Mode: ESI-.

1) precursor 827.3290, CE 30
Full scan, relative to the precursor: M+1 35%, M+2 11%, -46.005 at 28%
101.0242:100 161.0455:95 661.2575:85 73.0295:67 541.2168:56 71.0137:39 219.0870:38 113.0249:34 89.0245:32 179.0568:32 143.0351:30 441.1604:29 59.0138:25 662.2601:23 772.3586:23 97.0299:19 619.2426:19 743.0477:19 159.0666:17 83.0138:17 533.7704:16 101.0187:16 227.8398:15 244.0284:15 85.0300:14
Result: Not annotated. Observed at 2.0 min.

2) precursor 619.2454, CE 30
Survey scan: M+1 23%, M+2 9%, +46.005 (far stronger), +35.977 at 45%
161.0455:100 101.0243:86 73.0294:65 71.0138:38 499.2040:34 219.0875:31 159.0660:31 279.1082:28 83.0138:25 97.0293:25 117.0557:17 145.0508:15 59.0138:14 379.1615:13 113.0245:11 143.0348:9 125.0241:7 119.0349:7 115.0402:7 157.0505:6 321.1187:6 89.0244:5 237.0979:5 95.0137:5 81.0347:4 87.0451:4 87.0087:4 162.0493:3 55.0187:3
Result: Ion C24H43O18-, likely [M-H]- of C24H44O18; structure open. Observed at 2.4 min.
Peak formulas, by exact mass: 499.2040 = C20H35O14-; 379.1615 = C16H27O10-; 321.1187 = C13H21O9-; 279.1082 = C11H19O8-; 237.0979 = C9H17O7-; 219.0875 = C9H15O6-; 161.0455 = C6H9O5-; 159.0660 = C7H11O4-; 157.0505 = C7H9O4-; 145.0508 = C6H9O4-; 143.0348 = C6H7O4-; 125.0241 = C6H5O3-; 119.0349 = C4H7O4-; 117.0557 = C5H9O3-; 115.0402 = C5H7O3-; 113.0245 = C5H5O3-; 101.0243 = C4H5O3-; 97.0293 = C5H5O2-; 95.0137 = C5H3O2-; 89.0244 = C3H5O3-; 83.0138 = C4H3O2-; 73.0294 = C3H5O2-; 71.0138 = C3H3O2-; 59.0138 = C2H3O2-

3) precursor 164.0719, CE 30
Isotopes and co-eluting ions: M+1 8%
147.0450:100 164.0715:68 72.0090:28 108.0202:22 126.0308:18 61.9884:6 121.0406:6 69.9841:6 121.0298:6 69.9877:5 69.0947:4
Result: Likely Phenylalanine, NC(Cc1ccccc1)C(=O)O (C9H11NO2, [M-H]-). Class: Carboxylic acids and derivatives. Observed at 2.3 min.
Possible structures for C9H11NO2 [M-H]- (probability): 0.72 Phenylalanine, NC(Cc1ccccc1)C(=O)O; 0.28 something else
Peak formulas, by exact mass: 164.0715 = C9H10NO2- (precursor); 147.0450 = C9H7O2-; 121.0298 = C7H5O2-; 72.0090 = C2H2NO2-

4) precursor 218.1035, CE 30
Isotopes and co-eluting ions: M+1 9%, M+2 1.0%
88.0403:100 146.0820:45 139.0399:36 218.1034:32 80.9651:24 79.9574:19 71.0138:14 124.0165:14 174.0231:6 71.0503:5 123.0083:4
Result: Tentatively pantothenic acid, CC(C)(CO)C(O)C(=O)NCCC(=O)O or a related isomer (C9H17NO5, [M-H]-). Observed at 2.2 min.
Possible structures for C9H17NO5 [M-H]- (probability): 0.48 pantothenic acid, CC(C)(CO)C(O)C(=O)NCCC(=O)O; 0.05 CC(C)(CO)C(O)C(=O)OCCC(N)=O; 0.03 4-(2-carboxyethylamino)-3-hydroxy-2,2-dimethylbutanoic acid, CC(C)(C(=O)O)C(O)CNCCC(=O)O; 0.44 something else
Peak formulas, by exact mass: 218.1034 = C9H16NO5- (precursor); 146.0820 = C6H12NO3-; 139.0399 = C7H7O3-; 124.0165 = C6H4O3-•; 88.0403 = C3H6NO2-; 71.0503 = C4H7O-; 71.0138 = C3H3O2-

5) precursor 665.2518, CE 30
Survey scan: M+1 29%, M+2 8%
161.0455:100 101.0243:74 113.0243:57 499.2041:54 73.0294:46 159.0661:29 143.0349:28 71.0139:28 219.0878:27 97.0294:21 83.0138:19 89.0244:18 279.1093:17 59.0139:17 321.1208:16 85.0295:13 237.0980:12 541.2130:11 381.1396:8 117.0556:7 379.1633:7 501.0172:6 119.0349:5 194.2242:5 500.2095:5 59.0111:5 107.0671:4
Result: Best ion formula, uncertain: C25H45O20-. Observed at 1.7 min.
Peak formulas, by exact mass: 541.2130 = C22H37O15-; 499.2041 = C20H35O14-; 381.1396 = C15H25O11-; 279.1093 = C11H19O8-; 237.0980 = C9H17O7-; 219.0878 = C9H15O6-; 161.0455 = C6H9O5-; 159.0661 = C7H11O4-; 143.0349 = C6H7O4-; 119.0349 = C4H7O4-; 117.0556 = C5H9O3-; 113.0243 = C5H5O3-; 101.0243 = C4H5O3-; 97.0294 = C5H5O2-; 89.0244 = C3H5O3-; 85.0295 = C4H5O2-; 83.0138 = C4H3O2-; 73.0294 = C3H5O2-; 71.0139 = C3H3O2-; 59.0139 = C2H3O2-

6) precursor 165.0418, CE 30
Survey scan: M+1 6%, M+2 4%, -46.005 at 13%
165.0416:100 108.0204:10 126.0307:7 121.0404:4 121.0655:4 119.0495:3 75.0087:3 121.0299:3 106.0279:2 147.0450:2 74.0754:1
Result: The ion is C6H5N4O2-. Observed at 2.2 min.

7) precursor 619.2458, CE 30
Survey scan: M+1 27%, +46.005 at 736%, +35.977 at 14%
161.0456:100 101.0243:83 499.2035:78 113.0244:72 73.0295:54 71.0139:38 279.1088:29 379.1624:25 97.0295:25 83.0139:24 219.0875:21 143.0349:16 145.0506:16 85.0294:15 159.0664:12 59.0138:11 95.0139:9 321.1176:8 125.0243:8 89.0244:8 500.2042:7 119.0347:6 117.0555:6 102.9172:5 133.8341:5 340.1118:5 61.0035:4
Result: Ion C24H43O18-, likely [M-H]- of C24H44O18; structure open. Observed at 1.9 min.
Peak formulas, by exact mass: 499.2035 = C20H35O14-; 379.1624 = C16H27O10-; 279.1088 = C11H19O8-; 219.0875 = C9H15O6-; 161.0456 = C6H9O5-; 159.0664 = C7H11O4-; 145.0506 = C6H9O4-; 143.0349 = C6H7O4-; 125.0243 = C6H5O3-; 119.0347 = C4H7O4-; 117.0555 = C5H9O3-; 113.0244 = C5H5O3-; 101.0243 = C4H5O3-; 97.0295 = C5H5O2-; 95.0139 = C5H3O2-; 89.0244 = C3H5O3-; 85.0294 = C4H5O2-; 83.0139 = C4H3O2-; 73.0295 = C3H5O2-; 71.0139 = C3H3O2-; 59.0138 = C2H3O2-

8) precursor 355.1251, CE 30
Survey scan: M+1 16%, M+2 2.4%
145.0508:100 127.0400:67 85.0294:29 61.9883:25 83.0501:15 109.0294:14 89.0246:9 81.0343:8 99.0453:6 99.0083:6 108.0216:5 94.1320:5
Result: Best ion formula, uncertain: C13H23O11-. Observed at 1.7 min.
Peak formulas, by exact mass: 145.0508 = C6H9O4-; 127.0400 = C6H7O3-; 109.0294 = C6H5O2-; 99.0453 = C5H7O2-; 99.0083 = C4H3O3-; 89.0246 = C3H5O3-; 85.0294 = C4H5O2-; 83.0501 = C5H7O-; 81.0343 = C5H5O-

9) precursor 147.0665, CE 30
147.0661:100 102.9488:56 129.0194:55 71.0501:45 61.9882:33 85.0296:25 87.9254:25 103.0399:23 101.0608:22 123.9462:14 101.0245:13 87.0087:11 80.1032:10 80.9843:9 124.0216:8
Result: The ion is C6H11O4-. The spectrum may be mixed. Observed at 1.8 min.

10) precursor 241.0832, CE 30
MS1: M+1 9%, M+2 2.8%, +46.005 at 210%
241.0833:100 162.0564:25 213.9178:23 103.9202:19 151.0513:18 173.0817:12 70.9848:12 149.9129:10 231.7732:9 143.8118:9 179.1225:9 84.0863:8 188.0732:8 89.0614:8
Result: The ion is C10H13N2O5-. This scan alone may not settle the call. Observed at 2.2 min.

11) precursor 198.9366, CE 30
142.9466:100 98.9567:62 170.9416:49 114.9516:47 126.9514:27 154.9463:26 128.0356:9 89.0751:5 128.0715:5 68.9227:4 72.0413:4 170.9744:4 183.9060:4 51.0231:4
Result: Reads as inorganic or metal-containing ion. Observed at 1.7 min.

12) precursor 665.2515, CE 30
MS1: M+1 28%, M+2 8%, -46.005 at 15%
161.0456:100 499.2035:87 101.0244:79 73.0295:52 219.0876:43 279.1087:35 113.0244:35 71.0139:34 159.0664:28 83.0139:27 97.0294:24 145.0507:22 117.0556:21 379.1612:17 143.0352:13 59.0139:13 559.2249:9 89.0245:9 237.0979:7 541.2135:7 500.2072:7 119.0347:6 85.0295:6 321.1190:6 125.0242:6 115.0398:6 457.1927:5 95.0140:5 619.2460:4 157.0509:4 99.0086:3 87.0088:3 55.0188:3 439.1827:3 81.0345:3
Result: Best ion formula, uncertain: C25H45O20-. Observed at 1.9 min.
Peak formulas, by exact mass: 619.2460 = C24H43O18-; 559.2249 = C22H39O16-; 541.2135 = C22H37O15-; 499.2035 = C20H35O14-; 457.1927 = C18H33O13-; 379.1612 = C16H27O10-; 321.1190 = C13H21O9-; 279.1087 = C11H19O8-; 237.0979 = C9H17O7-; 219.0876 = C9H15O6-; 161.0456 = C6H9O5-; 159.0664 = C7H11O4-; 145.0507 = C6H9O4-; 143.0352 = C6H7O4-; 125.0242 = C6H5O3-; 119.0347 = C4H7O4-; 117.0556 = C5H9O3-; 115.0398 = C5H7O3-; 113.0244 = C5H5O3-; 101.0244 = C4H5O3-; 97.0294 = C5H5O2-; 95.0140 = C5H3O2-; 89.0245 = C3H5O3-; 85.0295 = C4H5O2-; 83.0139 = C4H3O2-; 73.0295 = C3H5O2-; 71.0139 = C3H3O2-; 59.0139 = C2H3O2-

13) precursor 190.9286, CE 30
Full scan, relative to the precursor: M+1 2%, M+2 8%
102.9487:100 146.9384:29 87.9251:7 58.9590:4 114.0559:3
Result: Reads as inorganic or metal-containing ion. Observed at 2.2 min.

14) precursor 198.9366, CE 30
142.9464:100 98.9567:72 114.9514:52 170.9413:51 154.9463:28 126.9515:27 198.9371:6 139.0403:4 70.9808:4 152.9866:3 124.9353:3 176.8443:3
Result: Reads as inorganic or metal-containing ion. Observed at 1.9 min.

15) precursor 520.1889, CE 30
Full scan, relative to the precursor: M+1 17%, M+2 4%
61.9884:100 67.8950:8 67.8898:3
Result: Ranked ion formulas (unconfirmed): C18H34NO16- 0.69; C31H26N3O5- 0.24. Observed at 2.1 min.

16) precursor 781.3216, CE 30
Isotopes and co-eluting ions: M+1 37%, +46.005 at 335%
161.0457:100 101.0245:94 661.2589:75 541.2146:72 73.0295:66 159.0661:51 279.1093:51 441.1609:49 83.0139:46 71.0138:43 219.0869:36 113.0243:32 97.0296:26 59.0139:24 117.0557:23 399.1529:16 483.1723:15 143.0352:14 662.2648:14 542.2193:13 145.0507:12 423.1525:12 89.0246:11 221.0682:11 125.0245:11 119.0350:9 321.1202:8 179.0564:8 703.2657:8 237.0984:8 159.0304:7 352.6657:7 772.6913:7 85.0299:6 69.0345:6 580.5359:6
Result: No annotation. Observed at 1.7 min.

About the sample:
Acquired on: Thermo Scientific Q Exactive Plus
Repository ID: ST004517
